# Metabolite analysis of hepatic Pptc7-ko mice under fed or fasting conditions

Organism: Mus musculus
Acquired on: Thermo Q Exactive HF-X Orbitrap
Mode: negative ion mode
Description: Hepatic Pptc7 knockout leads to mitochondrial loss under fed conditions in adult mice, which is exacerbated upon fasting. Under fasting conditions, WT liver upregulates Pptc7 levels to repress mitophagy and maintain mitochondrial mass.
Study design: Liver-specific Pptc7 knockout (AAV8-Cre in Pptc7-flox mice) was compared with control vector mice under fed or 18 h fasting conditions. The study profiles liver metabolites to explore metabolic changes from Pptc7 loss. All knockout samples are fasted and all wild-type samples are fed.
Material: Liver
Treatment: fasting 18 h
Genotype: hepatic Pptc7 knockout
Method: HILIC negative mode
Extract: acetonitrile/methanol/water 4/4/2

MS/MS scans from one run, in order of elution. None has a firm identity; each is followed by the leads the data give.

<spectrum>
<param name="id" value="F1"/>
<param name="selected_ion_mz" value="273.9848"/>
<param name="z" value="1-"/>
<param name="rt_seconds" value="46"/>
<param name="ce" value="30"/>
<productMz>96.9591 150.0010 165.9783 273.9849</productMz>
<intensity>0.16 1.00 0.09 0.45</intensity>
<ion>"HO4S-" "C7H4NOS-" "C7H4NS2-" "C9H8NO5S2- precursor"</ion>
</spectrum>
Ion formula probably C9H8NO5S2-. Confidence 0.73.

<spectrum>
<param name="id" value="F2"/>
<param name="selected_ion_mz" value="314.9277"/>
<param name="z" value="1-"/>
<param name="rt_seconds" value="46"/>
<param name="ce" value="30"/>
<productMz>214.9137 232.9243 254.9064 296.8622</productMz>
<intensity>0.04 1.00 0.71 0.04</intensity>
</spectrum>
Reads as inorganic or metal-containing ion. Confidence 0.80.

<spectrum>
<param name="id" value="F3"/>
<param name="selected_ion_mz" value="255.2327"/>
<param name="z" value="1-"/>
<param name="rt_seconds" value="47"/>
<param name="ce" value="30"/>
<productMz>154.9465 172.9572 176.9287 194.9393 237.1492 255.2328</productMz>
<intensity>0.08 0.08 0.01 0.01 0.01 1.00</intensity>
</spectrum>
C16H31O2-; most likely C16H32O2 as [M-H]-. No structure assigned.

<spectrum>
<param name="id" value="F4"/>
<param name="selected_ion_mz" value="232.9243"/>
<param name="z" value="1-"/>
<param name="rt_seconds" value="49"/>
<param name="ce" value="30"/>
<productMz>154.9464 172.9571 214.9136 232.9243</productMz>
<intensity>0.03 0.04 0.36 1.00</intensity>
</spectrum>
Reads as inorganic or metal-containing ion. Confidence 0.80.

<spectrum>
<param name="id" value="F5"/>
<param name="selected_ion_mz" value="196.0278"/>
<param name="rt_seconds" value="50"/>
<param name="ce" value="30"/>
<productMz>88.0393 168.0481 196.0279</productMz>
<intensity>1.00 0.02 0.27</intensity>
<ion>"C3H6NO2-" "" "C5H10NO5S- precursor"</ion>
</spectrum>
Ion formula probably C5H10NO5S-. Confidence 0.52.
Chance of each structure for C5H11NO5S [M-H]-: Tauropine, CC(NCCS(=O)(=O)O)C(=O)O: 0.47; none of these: 0.53

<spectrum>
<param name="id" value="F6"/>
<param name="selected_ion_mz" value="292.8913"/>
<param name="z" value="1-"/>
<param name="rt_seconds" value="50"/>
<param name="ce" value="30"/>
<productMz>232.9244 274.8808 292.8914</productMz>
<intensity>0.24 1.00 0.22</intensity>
<ion>"C4H3Cl2O7- (loss of COS)" "C5HCl2O7S- (loss of H2O)" "C5H3Cl2O8S- precursor"</ion>
</spectrum>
Ion formula probably C5H3Cl2O8S-. Confidence 0.70.

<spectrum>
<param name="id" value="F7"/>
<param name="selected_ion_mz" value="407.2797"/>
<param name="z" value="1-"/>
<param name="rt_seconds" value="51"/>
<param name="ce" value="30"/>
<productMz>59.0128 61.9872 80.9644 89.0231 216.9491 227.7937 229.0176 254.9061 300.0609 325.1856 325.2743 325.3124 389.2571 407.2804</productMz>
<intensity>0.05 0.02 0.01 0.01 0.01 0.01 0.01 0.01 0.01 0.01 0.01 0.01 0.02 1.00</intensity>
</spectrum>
Not annotated.

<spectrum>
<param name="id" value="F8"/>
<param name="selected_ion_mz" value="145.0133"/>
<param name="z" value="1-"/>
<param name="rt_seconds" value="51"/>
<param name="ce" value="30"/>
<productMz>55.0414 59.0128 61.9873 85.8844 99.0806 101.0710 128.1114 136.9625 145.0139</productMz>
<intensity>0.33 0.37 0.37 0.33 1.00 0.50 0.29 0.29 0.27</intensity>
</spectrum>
Ion formula probably C5H5O5-. The spectrum may be mixed.

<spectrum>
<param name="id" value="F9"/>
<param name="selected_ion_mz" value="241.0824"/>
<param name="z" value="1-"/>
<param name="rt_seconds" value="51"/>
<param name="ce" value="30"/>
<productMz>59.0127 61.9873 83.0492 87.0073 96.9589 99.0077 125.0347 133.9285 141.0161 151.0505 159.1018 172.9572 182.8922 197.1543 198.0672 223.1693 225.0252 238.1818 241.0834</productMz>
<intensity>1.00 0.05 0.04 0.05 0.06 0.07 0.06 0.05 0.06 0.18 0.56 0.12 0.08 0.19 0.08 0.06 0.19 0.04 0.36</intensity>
<ion>"C2H3O2-" "" "C5H7O-" "C3H3O3-" "" "C4H3O3-" "C5H5N2O2-" "" "" "C7H7N2O2- (loss of C3H6O3)" "" "" "" "" "" "" "" "" "C10H13N2O5- precursor"</ion>
</spectrum>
[M-H]- of C10H14N2O5; best candidate, uncertain: Thymidine, Cc1cn(C2CC(O)C(CO)O2)c(=O)[nH]c1=O. Likely class: Pyrimidine nucleosides. Confidence 0.61.
Chance of each structure for C10H14N2O5 [M-H]-: Thymidine, Cc1cn(C2CC(O)C(CO)O2)c(=O)[nH]c1=O: 0.61; COc1ccn(C2CC(O)C(CO)O2)c(=O)n1: 0.03; none of these: 0.36

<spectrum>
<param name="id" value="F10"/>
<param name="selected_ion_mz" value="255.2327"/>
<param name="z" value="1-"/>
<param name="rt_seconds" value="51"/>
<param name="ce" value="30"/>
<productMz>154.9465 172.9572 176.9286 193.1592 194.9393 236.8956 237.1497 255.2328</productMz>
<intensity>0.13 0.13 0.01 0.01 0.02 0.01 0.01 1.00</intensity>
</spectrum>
C16H31O2-; most likely C16H32O2 as [M-H]-. No structure assigned.

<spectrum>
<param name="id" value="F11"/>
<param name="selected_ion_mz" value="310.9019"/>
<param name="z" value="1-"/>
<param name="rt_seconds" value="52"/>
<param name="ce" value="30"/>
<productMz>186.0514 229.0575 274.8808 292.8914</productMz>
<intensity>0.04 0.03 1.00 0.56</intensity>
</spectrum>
Reads as inorganic or metal-containing ion. Confidence 0.80.

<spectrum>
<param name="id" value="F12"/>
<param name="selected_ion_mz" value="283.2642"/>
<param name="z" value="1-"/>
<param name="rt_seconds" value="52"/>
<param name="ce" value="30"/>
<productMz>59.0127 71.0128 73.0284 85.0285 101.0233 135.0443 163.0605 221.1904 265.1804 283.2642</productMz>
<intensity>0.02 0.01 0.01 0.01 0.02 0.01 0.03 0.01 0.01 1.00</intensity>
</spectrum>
Unassigned.

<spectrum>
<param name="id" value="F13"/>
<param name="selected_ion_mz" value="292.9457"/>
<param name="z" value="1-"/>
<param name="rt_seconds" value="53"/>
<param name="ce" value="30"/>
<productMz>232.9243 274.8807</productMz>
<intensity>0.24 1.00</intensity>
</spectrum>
Reads as inorganic or metal-containing ion. This scan alone may not settle the call. Confidence 0.78. The spectrum may be mixed.

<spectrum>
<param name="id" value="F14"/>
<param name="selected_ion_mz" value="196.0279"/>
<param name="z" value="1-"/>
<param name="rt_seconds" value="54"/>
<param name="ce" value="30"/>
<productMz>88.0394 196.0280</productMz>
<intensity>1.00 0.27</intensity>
<ion>"C3H6NO2-" "C5H10NO5S- precursor"</ion>
</spectrum>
Ion formula probably C5H10NO5S-. Confidence 0.52.
Chance of each structure for C5H11NO5S [M-H]-: Tauropine, CC(NCCS(=O)(=O)O)C(=O)O: 0.47; none of these: 0.53

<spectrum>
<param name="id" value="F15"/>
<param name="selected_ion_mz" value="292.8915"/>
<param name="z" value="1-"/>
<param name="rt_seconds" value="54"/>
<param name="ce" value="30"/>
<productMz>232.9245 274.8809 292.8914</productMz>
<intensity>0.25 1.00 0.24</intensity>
<ion>"C4H3Cl2O7- (loss of COS)" "C5HCl2O7S- (loss of H2O)" "C5H3Cl2O8S- precursor"</ion>
</spectrum>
Ion formula probably C5H3Cl2O8S-. Confidence 0.70.

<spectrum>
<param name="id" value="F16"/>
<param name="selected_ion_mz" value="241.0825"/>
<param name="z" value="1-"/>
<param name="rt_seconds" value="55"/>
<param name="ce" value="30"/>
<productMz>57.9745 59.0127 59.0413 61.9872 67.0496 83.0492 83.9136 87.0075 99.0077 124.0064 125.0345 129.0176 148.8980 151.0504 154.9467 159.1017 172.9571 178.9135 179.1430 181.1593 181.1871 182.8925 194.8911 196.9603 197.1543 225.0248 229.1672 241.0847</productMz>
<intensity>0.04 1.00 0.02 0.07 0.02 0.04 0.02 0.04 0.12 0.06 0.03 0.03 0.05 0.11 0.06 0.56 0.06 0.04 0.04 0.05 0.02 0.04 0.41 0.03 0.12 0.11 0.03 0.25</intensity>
<ion>"" "C2H3O2-" "" "" "" "" "" "" "C4H3O3-" "" "" "" "" "C7H7N2O2- (loss of C3H6O3)" "" "" "" "" "" "" "" "" "" "" "" "" "" ""</ion>
</spectrum>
[M-H]- of C10H14N2O5; best candidate, uncertain: Thymidine, Cc1cn(C2CC(O)C(CO)O2)c(=O)[nH]c1=O. Confidence 0.61. The spectrum may be mixed.
Chance of each structure for C10H14N2O5 [M-H]-: Thymidine, Cc1cn(C2CC(O)C(CO)O2)c(=O)[nH]c1=O: 0.61; COc1ccn(C2CC(O)C(CO)O2)c(=O)n1: 0.03; none of these: 0.36

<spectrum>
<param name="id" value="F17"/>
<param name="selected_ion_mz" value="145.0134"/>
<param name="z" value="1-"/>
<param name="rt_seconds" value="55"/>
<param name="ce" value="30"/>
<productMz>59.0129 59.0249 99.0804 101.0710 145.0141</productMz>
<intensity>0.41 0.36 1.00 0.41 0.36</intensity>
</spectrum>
Ion formula probably C5H5O5-. This scan alone may not settle the call. The spectrum may be mixed.

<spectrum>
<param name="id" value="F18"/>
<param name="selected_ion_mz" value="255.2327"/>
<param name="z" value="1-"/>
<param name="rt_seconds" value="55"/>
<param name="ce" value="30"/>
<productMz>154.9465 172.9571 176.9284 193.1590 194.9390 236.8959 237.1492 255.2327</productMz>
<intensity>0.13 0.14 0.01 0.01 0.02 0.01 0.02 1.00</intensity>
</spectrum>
Ion formula probably C16H31O2-. May be an in-source fragment.

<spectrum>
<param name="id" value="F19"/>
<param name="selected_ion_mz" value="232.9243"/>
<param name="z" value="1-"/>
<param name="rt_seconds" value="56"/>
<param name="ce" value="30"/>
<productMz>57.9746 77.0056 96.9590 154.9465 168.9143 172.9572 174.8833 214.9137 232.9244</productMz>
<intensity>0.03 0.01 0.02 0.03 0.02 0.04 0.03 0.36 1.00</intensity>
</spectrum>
Reads as inorganic or metal-containing ion. Confidence 0.80.
